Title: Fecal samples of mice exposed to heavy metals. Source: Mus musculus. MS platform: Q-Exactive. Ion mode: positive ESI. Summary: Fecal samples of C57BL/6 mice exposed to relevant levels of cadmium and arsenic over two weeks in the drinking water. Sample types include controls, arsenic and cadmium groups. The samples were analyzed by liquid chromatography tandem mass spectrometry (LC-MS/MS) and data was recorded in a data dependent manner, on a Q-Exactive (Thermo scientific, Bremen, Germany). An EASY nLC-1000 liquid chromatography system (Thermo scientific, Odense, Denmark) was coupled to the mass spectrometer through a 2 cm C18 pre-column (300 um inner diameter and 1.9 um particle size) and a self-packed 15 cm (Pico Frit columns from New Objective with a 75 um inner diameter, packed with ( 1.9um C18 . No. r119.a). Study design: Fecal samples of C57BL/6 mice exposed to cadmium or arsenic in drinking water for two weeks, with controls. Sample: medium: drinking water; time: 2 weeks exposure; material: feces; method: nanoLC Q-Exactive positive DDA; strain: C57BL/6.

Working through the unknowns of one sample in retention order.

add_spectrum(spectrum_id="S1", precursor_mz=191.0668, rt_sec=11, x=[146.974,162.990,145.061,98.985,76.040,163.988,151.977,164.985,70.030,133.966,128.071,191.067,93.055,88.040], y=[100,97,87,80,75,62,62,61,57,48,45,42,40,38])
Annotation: Best ion formula, uncertain: C6H11N2O5+. Much of the strong signal is not assigned to this ion.

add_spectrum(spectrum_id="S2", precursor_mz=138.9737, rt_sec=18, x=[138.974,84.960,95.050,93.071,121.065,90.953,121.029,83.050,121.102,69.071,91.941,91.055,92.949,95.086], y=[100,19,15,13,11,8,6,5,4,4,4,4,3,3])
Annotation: Unknown.

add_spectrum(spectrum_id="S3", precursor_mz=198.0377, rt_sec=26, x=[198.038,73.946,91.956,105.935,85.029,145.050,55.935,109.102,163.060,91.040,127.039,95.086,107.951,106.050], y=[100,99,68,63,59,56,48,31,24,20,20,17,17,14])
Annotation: Best ion formula, uncertain: C6H9NNaO5+. This ion alone may not settle the call. Much of the strong signal is not assigned to this ion.

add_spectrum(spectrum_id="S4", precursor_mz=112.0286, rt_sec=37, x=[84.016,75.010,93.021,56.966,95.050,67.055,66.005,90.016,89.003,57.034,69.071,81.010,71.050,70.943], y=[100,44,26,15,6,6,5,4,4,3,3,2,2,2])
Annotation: No annotation.

add_spectrum(spectrum_id="S5", precursor_mz=310.1141, rt_sec=44, x=[281.900,167.034,274.092,197.045,121.029,213.001,179.035,263.889,214.071,196.061,232.082,172.061,292.103,112.040], y=[100,82,72,59,51,30,28,22,21,19,18,18,17,16], label=["","C8H7O4+ (C3H13NO5 lost)","C11H16NO7+ (2 H2O lost)","C9H9O5+ (C2H11NO4 lost)","C7H5O2+ (C4H15NO7 lost)","","C9H7O4+ (C2H13NO5 lost)","","C9H12NO5+ (C2H8O4 lost)","C9H10NO4+ (C2H10O5 lost)","C9H14NO6+ (C2H6O3 lost)","C7H10NO4+ (C4H10O5 lost)","C11H18NO8+ (H2O lost)","C5H6NO2+ (C6H14O7 lost)"])
Annotation: Likely formula C11H19NO9 ([M+H]+, ion C11H20NO9+). (p = 1.00)

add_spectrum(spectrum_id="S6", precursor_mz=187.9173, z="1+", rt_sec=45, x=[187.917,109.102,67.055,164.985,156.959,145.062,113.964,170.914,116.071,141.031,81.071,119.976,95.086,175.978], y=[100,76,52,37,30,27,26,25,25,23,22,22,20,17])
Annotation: Not annotated.

add_spectrum(spectrum_id="S7", precursor_mz=147.0768, rt_sec=65, x=[84.081,84.045,130.087,130.050,102.056,128.951,101.060,123.965,72.081,91.055,129.957,72.938,119.086,85.029], y=[100,95,48,48,29,6,4,4,3,3,3,2,2,2], label=["","C4H6NO+ (CH5NO2 lost)","","C5H8NO3+ (NH3 lost)","C4H8NO2+ (CH3NO lost)","","","","","","","","",""])
Annotation: C5H10N2O3, seen as [M+H]+; assigned to Glutamine, NC(=O)CCC(N)C(=O)O. Likely class: Carboxylic acids and derivatives. (p = 0.91).
Structure candidates for C5H10N2O3 [M+H]+, most likely first: Glutamine, NC(=O)CCC(N)C(=O)O: 91%; other: 9%

add_spectrum(spectrum_id="S8", precursor_mz=305.1463, z="1+", rt_sec=68, x=[159.077,213.002,113.071,115.087,288.120,70.066,225.087,271.093,130.050,209.060,84.045,176.103,116.071,270.109], y=[100,28,22,20,19,17,14,13,12,12,10,9,8,6], label=["C6H11N2O3+ (C5H10N2O3 lost)","","C5H9N2O+ (C6H12N2O5 lost)","C5H11N2O+ (C6H10N2O5 lost)","C11H18N3O6+ (NH3 lost)","C4H8N+","C10H13N2O4+ (CH8N2O2 lost)","","C5H8NO3+ (C6H13N3O3 lost)","","C4H6NO+","C6H14N3O3+ (C5H7NO3 lost)","C5H10NO2+ (C6H11N3O4 lost)","C11H16N3O5+ (H2O + NH3 lost)"])
Annotation: [M+H]+ of C11H20N4O6, probably gamma-glutamylcitrulline, NC(=O)NCCCC(NC(=O)CCC(N)C(=O)O)C(=O)O. Likely class: Carboxylic acids and derivatives. (p = 0.74).
Structure candidates for C11H20N4O6 [M+H]+, most likely first: gamma-glutamylcitrulline, NC(=O)NCCCC(NC(=O)CCC(N)C(=O)O)C(=O)O: 74%; other: 26%
